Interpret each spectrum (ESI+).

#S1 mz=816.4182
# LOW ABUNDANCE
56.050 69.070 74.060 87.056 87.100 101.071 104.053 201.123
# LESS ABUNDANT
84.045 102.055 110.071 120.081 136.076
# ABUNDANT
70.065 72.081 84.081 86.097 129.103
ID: Low-mass fragments fit 136.076 C8H10NO+, 120.081 C8H10N+, 110.071 C5H8N3+, 102.055 C4H8NO2+, 101.071 C4H9N2O+, 87.056 C3H7N2O+, 86.097 C5H12N+, 84.081 C5H10N+, 84.045 C4H6NO+, 74.060 C3H8NO+, 72.081 C4H10N+, 70.065 C4H8N+, 69.070 C5H9+, 56.050 C3H6N+. Commonly read as 136.076 (tyrosine immonium), 120.081 (phenylalanine immonium), 110.071 (histidine immonium), though other structures fit. It comes off at 266 s.

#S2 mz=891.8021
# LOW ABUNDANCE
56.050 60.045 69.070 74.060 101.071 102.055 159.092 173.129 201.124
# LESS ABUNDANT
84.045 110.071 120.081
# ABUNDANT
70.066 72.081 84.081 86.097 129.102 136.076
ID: Low-mass fragments fit 173.129 C8H17N2O2+, 159.092 C10H11N2+, 136.076 C8H10NO+, 120.081 C8H10N+, 110.071 C5H8N3+, 101.071 C4H9N2O+, 86.097 C5H12N+, 84.081 C5H10N+, 84.045 C4H6NO+, 74.060 C3H8NO+, 72.081 C4H10N+, 70.066 C4H8N+, 60.045 C2H6NO+. Commonly read as 136.076 (tyrosine immonium), 120.081 (phenylalanine immonium), 110.071 (histidine immonium), though other structures fit. It comes off at 270 s.

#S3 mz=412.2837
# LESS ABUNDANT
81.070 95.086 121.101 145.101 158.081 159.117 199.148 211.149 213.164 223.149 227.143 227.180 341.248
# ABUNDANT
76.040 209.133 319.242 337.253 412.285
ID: Likely formula C26H41NO5 ([M+H-2H2O]+, ion C26H38NO3+). Likely class: Steroids and steroid derivatives. It comes off at 271 s.
Assigned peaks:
76.040 = C2H6NO2+
81.070 = C6H9+
95.086 = C7H11+
121.101 = C9H13+
145.101 = C11H13+
158.081 = C7H12NO3+
159.117 = C12H15+
199.148 = C15H19+
209.133 = C16H17+
211.149 = C16H19+
213.164 = C16H21+
223.149 = C17H19+
227.143 = C16H19O+
227.180 = C17H23+
319.242 = C24H31+ (C2H7NO3 lost)
337.253 = C24H33O+ (C2H5NO2 lost)
341.248 = C23H33O2+ (C3H5NO lost)
412.285 = C26H38NO3+ (precursor)

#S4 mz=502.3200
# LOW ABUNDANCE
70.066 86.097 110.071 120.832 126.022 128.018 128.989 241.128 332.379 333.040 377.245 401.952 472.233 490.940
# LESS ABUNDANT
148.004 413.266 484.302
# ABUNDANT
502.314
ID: Low-mass fragments fit 110.071 C5H8N3+, 86.097 C5H12N+, 70.066 C4H8N+. Commonly read as 86.097 (leucine or isoleucine immonium), though other structures fit. It comes off at 277 s.

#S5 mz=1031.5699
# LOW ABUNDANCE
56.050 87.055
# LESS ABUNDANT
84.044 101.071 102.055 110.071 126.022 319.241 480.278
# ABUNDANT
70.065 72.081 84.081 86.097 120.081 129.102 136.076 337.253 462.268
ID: Low-mass fragments fit 136.076 C8H10NO+, 120.081 C8H10N+, 110.071 C5H8N3+, 102.055 C4H8NO2+, 101.071 C4H9N2O+, 87.055 C3H7N2O+, 86.097 C5H12N+, 84.081 C5H10N+, 84.044 C4H6NO+, 72.081 C4H10N+, 70.065 C4H8N+, 56.050 C3H6N+. Commonly read as 136.076 (tyrosine immonium), 120.081 (phenylalanine immonium), 110.071 (histidine immonium), though other structures fit. It comes off at 280 s.

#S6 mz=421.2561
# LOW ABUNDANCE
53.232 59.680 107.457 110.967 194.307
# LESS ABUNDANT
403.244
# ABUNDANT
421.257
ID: Best ion formula, uncertain: C22H38NaO6+. This scan alone may not settle the call. It comes off at 283 s.

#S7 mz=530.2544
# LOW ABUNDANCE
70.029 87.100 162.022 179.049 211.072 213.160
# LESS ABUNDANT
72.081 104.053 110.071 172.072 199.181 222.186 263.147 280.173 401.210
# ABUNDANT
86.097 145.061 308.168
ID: Likely formula C27H41NO6S ([M+Na]+, ion C27H41NNaO6S+). This ion alone may not settle the call. It comes off at 287 s.
Assigned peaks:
70.029 = C3H4NO+
72.081 = C4H10N+
86.097 = C5H12N+
104.053 = C4H10NS+
162.022 = C5H8NO3S+
179.049 = C13H7O+
222.186 = C14H24NO+
263.147 = C16H23OS+
280.173 = C16H26NOS+
308.168 = C17H26NO2S+

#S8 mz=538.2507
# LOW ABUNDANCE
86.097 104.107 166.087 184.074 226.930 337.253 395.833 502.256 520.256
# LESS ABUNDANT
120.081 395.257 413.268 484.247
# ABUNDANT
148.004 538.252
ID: Low-mass fragments fit 166.087 C9H12NO2+, 120.081 C8H10N+, 104.107 C5H14NO+. It comes off at 316 s.

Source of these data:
Sample origin: Mus musculus
Instrument: Q Exactive
Extract: methanol-water (1:1)
Method: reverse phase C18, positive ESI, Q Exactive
Title: ABX 3D Mouse Plates 1-16
